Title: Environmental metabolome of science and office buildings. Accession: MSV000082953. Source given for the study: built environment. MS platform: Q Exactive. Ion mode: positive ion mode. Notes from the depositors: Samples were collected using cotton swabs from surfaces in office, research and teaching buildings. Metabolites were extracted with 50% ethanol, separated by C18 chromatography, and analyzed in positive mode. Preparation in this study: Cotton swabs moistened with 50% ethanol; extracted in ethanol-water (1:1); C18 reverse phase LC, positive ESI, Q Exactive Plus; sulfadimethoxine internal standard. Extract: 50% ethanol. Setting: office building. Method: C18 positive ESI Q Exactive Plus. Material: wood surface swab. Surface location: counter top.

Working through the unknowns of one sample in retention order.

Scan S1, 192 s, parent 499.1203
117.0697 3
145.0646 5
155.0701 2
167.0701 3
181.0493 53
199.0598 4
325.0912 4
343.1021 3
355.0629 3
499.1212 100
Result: Tentative composition C23H24NaO11+. Estimated probability 0.70.
Annotated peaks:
m/z 499.1212 precursor
m/z 355.0629 C13H16NaO10+
m/z 343.1021 C15H19O9+
m/z 325.0912 C15H17O8+
m/z 199.0598 C9H11O5+
m/z 181.0493 C9H9O4+
m/z 167.0701 C9H11O3+
m/z 145.0646 C10H9O+
m/z 117.0697 C9H9+

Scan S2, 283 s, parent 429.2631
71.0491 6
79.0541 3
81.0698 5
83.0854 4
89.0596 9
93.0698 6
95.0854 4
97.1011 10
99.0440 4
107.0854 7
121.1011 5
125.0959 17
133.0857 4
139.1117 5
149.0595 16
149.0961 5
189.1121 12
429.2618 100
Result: Tentative composition C26H37O5+. Estimated probability 0.63.
Annotated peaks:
m/z 429.2618 precursor
m/z 189.1121 C9H17O4+
m/z 149.0961 C10H13O+
m/z 149.0595 C9H9O2+
m/z 139.1117 C9H15O+
m/z 125.0959 C8H13O+
m/z 121.1011 C9H13+
m/z 107.0854 C8H11+
m/z 99.0440 C5H7O2+
m/z 97.1011 C7H13+
m/z 95.0854 C7H11+
m/z 93.0698 C7H9+
m/z 83.0854 C6H11+
m/z 81.0698 C6H9+
m/z 79.0541 C6H7+
m/z 71.0491 C4H7O+

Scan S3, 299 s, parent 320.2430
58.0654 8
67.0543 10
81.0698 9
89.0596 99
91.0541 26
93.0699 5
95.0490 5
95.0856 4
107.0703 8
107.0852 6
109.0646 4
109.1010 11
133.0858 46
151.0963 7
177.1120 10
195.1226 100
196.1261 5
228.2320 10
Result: C16H34NO5+; most likely C16H30O5 as [M+NH4]+. No structure assigned. Estimated probability 0.84.
Annotated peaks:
m/z 228.2320 C14H30NO+
m/z 195.1226 C8H19O5+
m/z 177.1120 C8H17O4+
m/z 151.0963 C6H15O4+
m/z 133.0858 C6H13O3+
m/z 109.1010 C8H13+
m/z 109.0646 C7H9O+
m/z 107.0852 C8H11+
m/z 107.0703 C4H11O3+
m/z 95.0856 C7H11+
m/z 95.0490 C6H7O+
m/z 93.0699 C7H9+
m/z 91.0541 C7H7+
m/z 89.0596 C4H9O2+
m/z 81.0698 C6H9+
m/z 67.0543 C5H7+
Chance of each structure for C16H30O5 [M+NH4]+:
2-[2-[2-(2-octa-2,7-dienoxyethoxy)ethoxy]ethoxy]ethanol, C=CCCCC=CCOCCOCCOCCOCCO, p=17%
OCCOCCOCCOCCOC1CCC=CCCC1 (in silico), p=4%
something else, p=79%

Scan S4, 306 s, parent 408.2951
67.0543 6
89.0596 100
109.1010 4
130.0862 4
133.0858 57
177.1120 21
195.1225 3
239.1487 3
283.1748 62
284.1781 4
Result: Tentative composition C20H42NO7+. Estimated probability 0.83.
Annotated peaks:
m/z 283.1748 C12H27O7+
m/z 177.1120 C8H17O4+
m/z 133.0858 C6H13O3+
m/z 130.0862 C6H12NO2+
m/z 89.0596 C4H9O2+
m/z 67.0543 C5H7+

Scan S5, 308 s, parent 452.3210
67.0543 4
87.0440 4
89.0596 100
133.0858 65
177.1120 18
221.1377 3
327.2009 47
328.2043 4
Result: Tentative composition C22H46NO8+. Estimated probability 0.64.
Annotated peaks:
m/z 327.2009 C14H31O8+
m/z 177.1120 C8H17O4+
m/z 133.0858 C6H13O3+
m/z 89.0596 C4H9O2+
m/z 87.0440 C4H7O2+
m/z 67.0543 C5H7+

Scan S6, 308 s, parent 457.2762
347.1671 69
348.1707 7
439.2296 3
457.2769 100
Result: Tentative composition C22H42NaO8+. May be an in-source fragment. Estimated probability 0.60.
Annotated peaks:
m/z 457.2769 precursor
m/z 347.1671 C14H28NaO8+

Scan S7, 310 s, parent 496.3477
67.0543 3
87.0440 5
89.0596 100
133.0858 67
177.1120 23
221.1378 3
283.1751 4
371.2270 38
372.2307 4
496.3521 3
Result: Tentative composition C24H50NO9+. Estimated probability 0.79.
Annotated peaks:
m/z 496.3521 precursor
m/z 371.2270 C16H35O9+
m/z 177.1120 C8H17O4+
m/z 133.0858 C6H13O3+
m/z 89.0596 C4H9O2+
m/z 87.0440 C4H7O2+

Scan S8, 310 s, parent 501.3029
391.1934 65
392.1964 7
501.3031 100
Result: Tentative composition C24H46NaO9+. This ion alone may not settle the call. Estimated probability 0.78.
Annotated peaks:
m/z 501.3031 precursor
m/z 391.1934 C16H32NaO9+

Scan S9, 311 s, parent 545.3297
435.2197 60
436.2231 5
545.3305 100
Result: Tentative formulas, best first: C26H50NaO10+ (84% of fragment height); C32H49O5S+ (84% of fragment height). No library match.

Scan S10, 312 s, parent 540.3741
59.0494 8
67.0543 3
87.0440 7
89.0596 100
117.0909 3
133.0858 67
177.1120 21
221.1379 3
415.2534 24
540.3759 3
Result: Tentative composition C26H54NO10+. Estimated probability 0.59.
Annotated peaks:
m/z 540.3759 precursor
m/z 415.2534 C18H39O10+
m/z 177.1120 C8H17O4+
m/z 133.0858 C6H13O3+
m/z 89.0596 C4H9O2+
m/z 87.0440 C4H7O2+
m/z 59.0494 C3H7O+

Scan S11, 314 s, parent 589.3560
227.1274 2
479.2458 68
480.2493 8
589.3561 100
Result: C28H54NaO11+; most likely C28H54O11 as [M+Na]+. No structure assigned. This ion alone may not settle the call. Estimated probability 0.90.
Annotated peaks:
m/z 589.3561 precursor
m/z 479.2458 C20H40NaO11+

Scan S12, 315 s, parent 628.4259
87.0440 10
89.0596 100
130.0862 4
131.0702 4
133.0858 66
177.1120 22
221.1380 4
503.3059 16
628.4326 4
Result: Low-mass fragments fit 133.0858 C6H13O3+, 89.0596 C4H9O2+, 87.0440 C4H7O2+. Tentative formulas, best first: C30H62NO12+ (92% of fragment height). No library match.

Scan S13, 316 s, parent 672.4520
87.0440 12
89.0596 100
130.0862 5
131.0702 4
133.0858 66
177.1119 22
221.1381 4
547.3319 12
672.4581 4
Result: Tentative composition C32H66NO13+. The call may need more than this one scan. Estimated probability 0.54.
Annotated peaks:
m/z 672.4581 precursor
m/z 547.3319 C24H51O13+
m/z 221.1381 C10H21O5+
m/z 177.1119 C8H17O4+
m/z 133.0858 C6H13O3+
m/z 131.0702 C6H11O3+
m/z 89.0596 C4H9O2+
m/z 87.0440 C4H7O2+

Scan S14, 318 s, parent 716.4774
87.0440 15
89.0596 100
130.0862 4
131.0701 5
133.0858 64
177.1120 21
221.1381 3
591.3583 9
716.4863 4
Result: Low-mass fragments fit 133.0858 C6H13O3+, 89.0596 C4H9O2+, 87.0440 C4H7O2+. Tentative formulas, best first: C34H70NO14+ (92% of fragment height). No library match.

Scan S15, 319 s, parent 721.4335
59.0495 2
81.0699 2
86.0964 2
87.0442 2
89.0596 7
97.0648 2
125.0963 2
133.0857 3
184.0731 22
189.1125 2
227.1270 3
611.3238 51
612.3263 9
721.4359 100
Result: Low-mass fragments fit 133.0857 C6H13O3+, 89.0596 C4H9O2+. No confident formula. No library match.

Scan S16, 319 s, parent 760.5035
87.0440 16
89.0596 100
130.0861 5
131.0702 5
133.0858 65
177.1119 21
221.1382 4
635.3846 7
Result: Low-mass fragments fit 133.0858 C6H13O3+, 131.0702 C6H11O3+, 89.0596 C4H9O2+, 87.0440 C4H7O2+. No confident formula. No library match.

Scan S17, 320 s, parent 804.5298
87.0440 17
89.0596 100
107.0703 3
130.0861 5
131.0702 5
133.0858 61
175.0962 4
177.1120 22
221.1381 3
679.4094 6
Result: Low-mass fragments fit 133.0858 C6H13O3+, 131.0702 C6H11O3+, 130.0861 C6H12NO2+, 89.0596 C4H9O2+, 87.0440 C4H7O2+. No confident formula. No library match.

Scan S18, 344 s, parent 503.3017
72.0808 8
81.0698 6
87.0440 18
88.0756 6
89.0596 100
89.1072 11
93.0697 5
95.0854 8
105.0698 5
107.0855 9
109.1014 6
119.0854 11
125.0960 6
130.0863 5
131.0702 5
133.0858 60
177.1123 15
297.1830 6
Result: Low-mass fragments fit 133.0858 C6H13O3+, 130.0863 C6H12NO2+, 125.0960 C8H13O+, 119.0854 C9H11+, 109.1014 C8H13+, 107.0855 C8H11+, 95.0854 C7H11+, 89.1072 C4H13N2+, 89.0596 C4H9O2+, 88.0756 C4H10NO+, 87.0440 C4H7O2+, 81.0698 C6H9+, 72.0808 C4H10N+. No confident formula. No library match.

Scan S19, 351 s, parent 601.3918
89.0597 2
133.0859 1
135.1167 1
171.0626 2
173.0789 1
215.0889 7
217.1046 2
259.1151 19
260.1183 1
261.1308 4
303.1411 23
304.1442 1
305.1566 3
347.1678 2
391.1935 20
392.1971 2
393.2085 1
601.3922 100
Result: Low-mass fragments fit 135.1167 C10H15+, 133.0859 C6H13O3+, 89.0597 C4H9O2+. No confident formula. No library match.

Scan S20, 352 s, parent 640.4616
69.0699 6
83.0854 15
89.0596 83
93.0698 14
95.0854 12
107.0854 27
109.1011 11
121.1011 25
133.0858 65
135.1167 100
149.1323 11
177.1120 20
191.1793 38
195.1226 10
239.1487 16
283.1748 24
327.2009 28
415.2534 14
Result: Tentative composition C32H66NO11+. This ion alone may not settle the call. Estimated probability 0.75.
Annotated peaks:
m/z 415.2534 C18H39O10+
m/z 327.2009 C14H31O8+
m/z 283.1748 C12H27O7+
m/z 239.1487 C10H23O6+
m/z 195.1226 C8H19O5+
m/z 191.1793 C14H23+
m/z 177.1120 C8H17O4+
m/z 149.1323 C11H17+
m/z 135.1167 C10H15+
m/z 133.0858 C6H13O3+
m/z 121.1011 C9H13+
m/z 109.1011 C8H13+
m/z 107.0854 C8H11+
m/z 95.0854 C7H11+
m/z 93.0698 C7H9+
m/z 89.0596 C4H9O2+
m/z 83.0854 C6H11+
m/z 69.0699 C5H9+

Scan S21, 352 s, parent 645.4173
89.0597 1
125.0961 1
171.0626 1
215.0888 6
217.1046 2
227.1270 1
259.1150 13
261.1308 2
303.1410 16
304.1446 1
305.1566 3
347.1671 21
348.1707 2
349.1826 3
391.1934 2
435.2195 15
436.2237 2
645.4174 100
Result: Low-mass fragments fit 89.0597 C4H9O2+. No confident formula. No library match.

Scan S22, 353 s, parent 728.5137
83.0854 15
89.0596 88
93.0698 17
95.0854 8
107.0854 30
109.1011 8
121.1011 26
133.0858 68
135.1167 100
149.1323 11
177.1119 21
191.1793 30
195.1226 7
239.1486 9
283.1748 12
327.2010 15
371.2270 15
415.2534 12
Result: Tentative composition C36H74NO13+. The call may need more than this one scan. Estimated probability 0.81.
Annotated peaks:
m/z 415.2534 C18H39O10+
m/z 371.2270 C16H35O9+
m/z 327.2010 C14H31O8+
m/z 283.1748 C12H27O7+
m/z 239.1486 C10H23O6+
m/z 195.1226 C8H19O5+
m/z 191.1793 C14H23+
m/z 177.1119 C8H17O4+
m/z 149.1323 C11H17+
m/z 135.1167 C10H15+
m/z 133.0858 C6H13O3+
m/z 121.1011 C9H13+
m/z 109.1011 C8H13+
m/z 107.0854 C8H11+
m/z 95.0854 C7H11+
m/z 93.0698 C7H9+
m/z 89.0596 C4H9O2+
m/z 83.0854 C6H11+
Chance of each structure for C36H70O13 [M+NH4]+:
CCCCCCCCCC(=O)OCCOCCOCCOCCOCCOCCOCCOCCOCCOCCOC(=O)CCCCC, p=12%
CCCCC(CC)C(=O)OCCOCCOCCOCCOCCOCCOCCOCCOCCOCCOC(=O)C(CC)CCCC, p=8%
CCCCCCCC(=O)OCCOCCOCCOCCOCCOCCOCCOCCOCCOCCOC(=O)C(CC)CCCC, p=4%
something else, p=76%

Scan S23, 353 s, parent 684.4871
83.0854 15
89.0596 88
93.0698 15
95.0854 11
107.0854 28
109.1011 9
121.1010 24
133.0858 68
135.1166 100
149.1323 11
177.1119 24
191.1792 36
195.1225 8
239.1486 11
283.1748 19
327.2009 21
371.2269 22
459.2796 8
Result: Tentative composition C34H70NO12+. Estimated probability 0.70.
Annotated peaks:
m/z 459.2796 C20H43O11+
m/z 371.2269 C16H35O9+
m/z 327.2009 C14H31O8+
m/z 283.1748 C12H27O7+
m/z 239.1486 C10H23O6+
m/z 195.1225 C8H19O5+
m/z 191.1792 C14H23+
m/z 177.1119 C8H17O4+
m/z 149.1323 C11H17+
m/z 135.1166 C10H15+
m/z 133.0858 C6H13O3+
m/z 121.1010 C9H13+
m/z 109.1011 C8H13+
m/z 107.0854 C8H11+
m/z 95.0854 C7H11+
m/z 93.0698 C7H9+
m/z 89.0596 C4H9O2+
m/z 83.0854 C6H11+
Chance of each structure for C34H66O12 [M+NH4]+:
CC(C)CC(C)(C#CC(C)(CC(C)C)OCCOCCOCCOCCOCCO)OCCOCCOCCOCCOCCO, p=38%
something else, p=62%

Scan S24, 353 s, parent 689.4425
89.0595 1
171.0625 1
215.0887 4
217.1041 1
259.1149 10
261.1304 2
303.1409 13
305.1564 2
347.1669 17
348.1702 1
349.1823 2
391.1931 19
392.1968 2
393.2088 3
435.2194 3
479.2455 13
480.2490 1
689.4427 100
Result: Tentative composition C34H66NaO12+. This ion alone may not settle the call. Estimated probability 0.67.
Annotated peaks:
m/z 689.4427 precursor
m/z 479.2455 C20H40NaO11+
m/z 435.2194 C18H36NaO10+
m/z 393.2088 C16H34NaO9+
m/z 391.1931 C16H32NaO9+
m/z 349.1823 C14H30NaO8+
m/z 347.1669 C14H28NaO8+
m/z 305.1564 C12H26NaO7+
m/z 303.1409 C12H24NaO7+
m/z 261.1304 C10H22NaO6+
m/z 259.1149 C10H20NaO6+
m/z 217.1041 C8H18NaO5+
m/z 215.0887 C8H16NaO5+
m/z 171.0625 C6H12NaO4+
m/z 89.0595 C4H9O2+

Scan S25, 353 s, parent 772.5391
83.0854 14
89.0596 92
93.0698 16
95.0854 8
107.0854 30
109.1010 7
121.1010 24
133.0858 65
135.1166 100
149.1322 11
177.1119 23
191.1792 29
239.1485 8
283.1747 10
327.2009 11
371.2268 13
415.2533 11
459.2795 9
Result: Tentative composition C38H78NO14+. The call may need more than this one scan. Estimated probability 0.61.
Annotated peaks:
m/z 459.2795 C20H43O11+
m/z 415.2533 C18H39O10+
m/z 371.2268 C16H35O9+
m/z 327.2009 C14H31O8+
m/z 283.1747 C12H27O7+
m/z 239.1485 C10H23O6+
m/z 191.1792 C14H23+
m/z 177.1119 C8H17O4+
m/z 149.1322 C11H17+
m/z 135.1166 C10H15+
m/z 133.0858 C6H13O3+
m/z 121.1010 C9H13+
m/z 109.1010 C8H13+
m/z 107.0854 C8H11+
m/z 95.0854 C7H11+
m/z 93.0698 C7H9+
m/z 89.0596 C4H9O2+
m/z 83.0854 C6H11+
